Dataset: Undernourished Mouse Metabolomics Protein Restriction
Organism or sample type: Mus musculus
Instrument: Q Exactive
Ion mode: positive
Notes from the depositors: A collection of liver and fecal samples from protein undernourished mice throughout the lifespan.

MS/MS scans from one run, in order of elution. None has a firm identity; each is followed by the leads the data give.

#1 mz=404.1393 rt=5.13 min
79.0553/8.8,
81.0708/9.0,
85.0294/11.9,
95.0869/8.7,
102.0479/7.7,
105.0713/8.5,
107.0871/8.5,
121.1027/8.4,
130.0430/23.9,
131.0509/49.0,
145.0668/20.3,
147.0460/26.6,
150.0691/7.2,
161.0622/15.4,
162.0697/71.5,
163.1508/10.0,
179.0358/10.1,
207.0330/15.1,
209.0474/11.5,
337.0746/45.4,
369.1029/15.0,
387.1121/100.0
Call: Mass differences fit NH3 to 387.1121, H2O + NH3 to 369.1029. No confident formula. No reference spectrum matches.

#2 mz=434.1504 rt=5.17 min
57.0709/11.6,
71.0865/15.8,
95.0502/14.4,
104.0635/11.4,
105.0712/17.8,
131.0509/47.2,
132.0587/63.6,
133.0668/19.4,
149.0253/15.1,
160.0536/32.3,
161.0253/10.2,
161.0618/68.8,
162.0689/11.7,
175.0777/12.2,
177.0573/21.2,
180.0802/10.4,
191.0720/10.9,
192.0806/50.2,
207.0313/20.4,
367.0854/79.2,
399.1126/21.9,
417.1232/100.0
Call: Mass differences fit NH3 to 417.1232, H2O + NH3 to 399.1126. No confident formula. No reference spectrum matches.

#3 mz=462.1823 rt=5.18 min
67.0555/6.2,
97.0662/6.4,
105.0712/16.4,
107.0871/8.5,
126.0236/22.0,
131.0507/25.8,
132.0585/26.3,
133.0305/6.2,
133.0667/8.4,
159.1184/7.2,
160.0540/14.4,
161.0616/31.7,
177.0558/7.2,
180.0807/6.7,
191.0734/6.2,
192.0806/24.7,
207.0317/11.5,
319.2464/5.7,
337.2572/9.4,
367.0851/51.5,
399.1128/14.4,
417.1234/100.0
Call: Mass differences fit C2H7N to 417.1234. No confident formula. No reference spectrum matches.

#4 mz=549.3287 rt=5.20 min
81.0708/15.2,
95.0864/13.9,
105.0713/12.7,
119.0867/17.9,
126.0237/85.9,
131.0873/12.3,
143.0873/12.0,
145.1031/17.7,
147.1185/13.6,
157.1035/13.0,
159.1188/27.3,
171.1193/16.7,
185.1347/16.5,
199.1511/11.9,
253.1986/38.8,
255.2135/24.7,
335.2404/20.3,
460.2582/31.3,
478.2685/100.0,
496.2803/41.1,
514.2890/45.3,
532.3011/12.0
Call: Mass differences fit NH3 to 532.3011, H2O + NH3 to 514.2890. No confident formula. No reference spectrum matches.

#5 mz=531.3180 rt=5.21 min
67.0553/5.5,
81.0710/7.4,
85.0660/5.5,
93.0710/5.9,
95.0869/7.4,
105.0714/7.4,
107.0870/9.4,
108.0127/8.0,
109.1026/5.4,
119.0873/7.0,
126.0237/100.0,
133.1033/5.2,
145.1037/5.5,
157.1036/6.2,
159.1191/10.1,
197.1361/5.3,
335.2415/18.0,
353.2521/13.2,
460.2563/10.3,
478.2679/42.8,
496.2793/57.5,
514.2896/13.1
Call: Mass differences fit NH3 to 514.2896, H2O + NH3 to 496.2793. No confident formula. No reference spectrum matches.

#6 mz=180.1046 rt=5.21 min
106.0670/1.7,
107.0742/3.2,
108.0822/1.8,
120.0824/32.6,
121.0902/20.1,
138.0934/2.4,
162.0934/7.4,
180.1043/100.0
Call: Mass differences fit H2O to 162.0934, C2H4O2 to 120.0824. No confident formula. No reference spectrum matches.

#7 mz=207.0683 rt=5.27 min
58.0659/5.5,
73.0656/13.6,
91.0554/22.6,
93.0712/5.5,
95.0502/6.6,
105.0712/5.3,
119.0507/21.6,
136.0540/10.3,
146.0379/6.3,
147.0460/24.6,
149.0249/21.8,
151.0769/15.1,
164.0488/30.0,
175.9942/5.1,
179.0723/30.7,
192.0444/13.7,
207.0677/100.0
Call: Mass differences fit CO to 179.0723, C2H4O2 to 147.0460. Fragments with one fitting formula: 73.0656 C4H9O+. No confident formula. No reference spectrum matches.

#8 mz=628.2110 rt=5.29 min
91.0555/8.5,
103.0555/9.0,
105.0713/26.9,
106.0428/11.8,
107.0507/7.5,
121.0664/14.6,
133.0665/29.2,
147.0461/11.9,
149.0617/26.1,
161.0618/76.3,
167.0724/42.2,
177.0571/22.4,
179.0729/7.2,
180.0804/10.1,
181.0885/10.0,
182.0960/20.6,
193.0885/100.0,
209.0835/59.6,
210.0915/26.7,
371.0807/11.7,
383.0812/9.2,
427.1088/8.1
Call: Candidate ion formulas, none certain: C32H33F3N3O5S+ 0.36. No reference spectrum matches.

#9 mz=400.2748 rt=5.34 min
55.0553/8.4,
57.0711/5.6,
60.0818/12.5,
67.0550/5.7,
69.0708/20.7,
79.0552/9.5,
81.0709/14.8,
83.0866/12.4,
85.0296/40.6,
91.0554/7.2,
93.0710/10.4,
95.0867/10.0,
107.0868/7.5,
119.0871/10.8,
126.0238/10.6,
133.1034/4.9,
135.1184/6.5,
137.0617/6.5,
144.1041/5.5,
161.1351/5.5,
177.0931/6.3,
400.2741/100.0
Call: Fragments with one fitting formula: 67.0550 C5H7+. No confident formula. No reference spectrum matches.

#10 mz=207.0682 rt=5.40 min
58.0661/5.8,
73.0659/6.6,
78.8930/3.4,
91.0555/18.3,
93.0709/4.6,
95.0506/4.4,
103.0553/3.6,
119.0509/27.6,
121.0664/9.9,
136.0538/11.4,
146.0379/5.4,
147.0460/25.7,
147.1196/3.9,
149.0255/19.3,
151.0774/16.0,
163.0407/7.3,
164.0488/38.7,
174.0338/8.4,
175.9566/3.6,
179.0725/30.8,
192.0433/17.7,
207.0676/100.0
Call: Mass differences fit CO to 179.0725, C2H4O2 to 147.0460, C3H2O3 to 121.0664. No confident formula. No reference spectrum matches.

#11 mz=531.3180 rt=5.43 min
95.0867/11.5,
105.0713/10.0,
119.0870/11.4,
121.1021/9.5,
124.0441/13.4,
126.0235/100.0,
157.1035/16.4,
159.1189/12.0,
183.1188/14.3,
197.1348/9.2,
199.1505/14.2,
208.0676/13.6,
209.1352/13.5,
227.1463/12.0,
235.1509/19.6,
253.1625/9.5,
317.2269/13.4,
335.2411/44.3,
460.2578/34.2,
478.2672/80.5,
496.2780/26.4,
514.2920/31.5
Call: Tentative composition C27H48NO7S+. The selected precursor is its M+1 isotope peak.

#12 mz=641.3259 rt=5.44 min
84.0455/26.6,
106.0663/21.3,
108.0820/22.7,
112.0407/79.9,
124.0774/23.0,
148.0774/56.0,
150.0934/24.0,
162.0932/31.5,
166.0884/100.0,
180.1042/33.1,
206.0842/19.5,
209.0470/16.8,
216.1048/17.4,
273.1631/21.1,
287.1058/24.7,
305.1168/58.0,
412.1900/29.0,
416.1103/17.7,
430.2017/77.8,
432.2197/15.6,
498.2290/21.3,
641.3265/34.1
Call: No confident formula. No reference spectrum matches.

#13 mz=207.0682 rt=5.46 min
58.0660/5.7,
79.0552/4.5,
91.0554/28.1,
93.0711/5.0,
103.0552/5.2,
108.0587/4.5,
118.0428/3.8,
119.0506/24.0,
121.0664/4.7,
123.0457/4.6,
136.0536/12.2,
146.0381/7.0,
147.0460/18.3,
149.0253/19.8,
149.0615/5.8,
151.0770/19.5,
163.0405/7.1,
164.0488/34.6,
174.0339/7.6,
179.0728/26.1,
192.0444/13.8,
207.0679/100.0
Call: Mass differences fit CO to 179.0728, C2H4O2 to 147.0460, C3H2O3 to 121.0664. No confident formula. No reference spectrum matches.

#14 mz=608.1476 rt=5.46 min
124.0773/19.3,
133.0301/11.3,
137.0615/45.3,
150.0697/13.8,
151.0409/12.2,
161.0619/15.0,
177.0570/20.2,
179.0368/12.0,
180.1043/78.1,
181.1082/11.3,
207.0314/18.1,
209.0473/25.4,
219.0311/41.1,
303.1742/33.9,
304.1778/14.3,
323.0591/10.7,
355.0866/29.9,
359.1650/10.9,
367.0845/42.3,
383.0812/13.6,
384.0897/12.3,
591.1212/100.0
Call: Mass differences fit NH3 to 591.1212. Candidate ion formulas, none certain: C31H25F3N3O5S+ 0.34. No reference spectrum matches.

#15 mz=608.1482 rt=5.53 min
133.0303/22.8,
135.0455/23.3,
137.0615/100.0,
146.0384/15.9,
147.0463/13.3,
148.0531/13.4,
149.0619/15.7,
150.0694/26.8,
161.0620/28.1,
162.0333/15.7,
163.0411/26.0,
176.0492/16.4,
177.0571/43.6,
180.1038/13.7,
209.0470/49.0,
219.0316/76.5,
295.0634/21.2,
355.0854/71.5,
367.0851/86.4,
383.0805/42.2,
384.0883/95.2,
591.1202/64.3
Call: Mass differences fit NH3 to 591.1202. No confident formula. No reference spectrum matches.

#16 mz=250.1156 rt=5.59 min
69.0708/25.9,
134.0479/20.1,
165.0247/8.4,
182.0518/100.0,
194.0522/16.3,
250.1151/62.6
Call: Mass differences fit C4H8 to 194.0522, C5H8 to 182.0518. No confident formula. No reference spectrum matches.

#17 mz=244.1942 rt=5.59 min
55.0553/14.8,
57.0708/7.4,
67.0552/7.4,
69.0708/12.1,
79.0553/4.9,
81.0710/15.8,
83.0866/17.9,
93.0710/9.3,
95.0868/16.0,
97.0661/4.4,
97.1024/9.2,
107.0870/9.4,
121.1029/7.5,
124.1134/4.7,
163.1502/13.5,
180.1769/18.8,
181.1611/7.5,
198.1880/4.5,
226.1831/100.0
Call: Mass differences fit H2O to 226.1831, CH2O2 + H2O to 180.1769. No confident formula. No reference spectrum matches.

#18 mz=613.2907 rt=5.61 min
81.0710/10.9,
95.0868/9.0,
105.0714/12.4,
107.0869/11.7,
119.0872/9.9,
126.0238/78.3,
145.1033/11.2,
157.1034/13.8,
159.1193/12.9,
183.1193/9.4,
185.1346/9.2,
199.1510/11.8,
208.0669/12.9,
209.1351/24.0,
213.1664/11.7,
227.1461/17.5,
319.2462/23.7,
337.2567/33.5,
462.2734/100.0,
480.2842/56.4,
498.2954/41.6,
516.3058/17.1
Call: No confident formula. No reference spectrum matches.

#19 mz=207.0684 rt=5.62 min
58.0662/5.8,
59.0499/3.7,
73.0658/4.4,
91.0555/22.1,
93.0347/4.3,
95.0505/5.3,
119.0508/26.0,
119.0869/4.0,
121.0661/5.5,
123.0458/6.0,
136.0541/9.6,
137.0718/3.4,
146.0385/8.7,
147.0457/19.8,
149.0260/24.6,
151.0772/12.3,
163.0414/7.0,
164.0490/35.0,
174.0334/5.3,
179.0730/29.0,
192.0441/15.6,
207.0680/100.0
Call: Mass differences fit CO to 179.0730. Fragments with one fitting formula: 59.0499 C3H7O+. No confident formula. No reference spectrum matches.

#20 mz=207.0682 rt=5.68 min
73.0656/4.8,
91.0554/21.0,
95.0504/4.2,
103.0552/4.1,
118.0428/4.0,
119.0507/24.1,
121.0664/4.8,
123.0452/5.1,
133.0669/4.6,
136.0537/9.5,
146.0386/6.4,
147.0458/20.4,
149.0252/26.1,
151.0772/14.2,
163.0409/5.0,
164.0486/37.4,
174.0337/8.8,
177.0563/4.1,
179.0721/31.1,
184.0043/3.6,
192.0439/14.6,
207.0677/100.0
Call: Mass differences fit CO to 179.0721, CH2O to 177.0563, C2H4O2 to 147.0458, C2H2O3 to 133.0669. Fragments with one fitting formula: 73.0656 C4H9O+. No confident formula. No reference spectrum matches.

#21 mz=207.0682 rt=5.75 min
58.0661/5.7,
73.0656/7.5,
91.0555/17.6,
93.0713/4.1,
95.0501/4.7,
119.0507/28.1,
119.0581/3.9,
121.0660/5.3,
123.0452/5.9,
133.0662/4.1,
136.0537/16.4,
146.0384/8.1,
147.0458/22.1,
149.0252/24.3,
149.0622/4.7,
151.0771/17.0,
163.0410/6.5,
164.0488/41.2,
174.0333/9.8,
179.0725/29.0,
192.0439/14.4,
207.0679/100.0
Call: Mass differences fit CO to 179.0725, C2H4O2 to 147.0458. Fragments with one fitting formula: 73.0656 C4H9O+. No confident formula. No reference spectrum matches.

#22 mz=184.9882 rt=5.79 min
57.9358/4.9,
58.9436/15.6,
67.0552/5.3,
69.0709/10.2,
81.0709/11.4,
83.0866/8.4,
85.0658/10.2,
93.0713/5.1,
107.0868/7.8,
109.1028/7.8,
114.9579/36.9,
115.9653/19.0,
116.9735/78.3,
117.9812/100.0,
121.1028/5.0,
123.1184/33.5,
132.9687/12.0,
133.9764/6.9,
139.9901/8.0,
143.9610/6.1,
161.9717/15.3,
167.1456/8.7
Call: Likely inorganic or metal-containing ion. A better scan would help confirm this. Confidence 0.77.
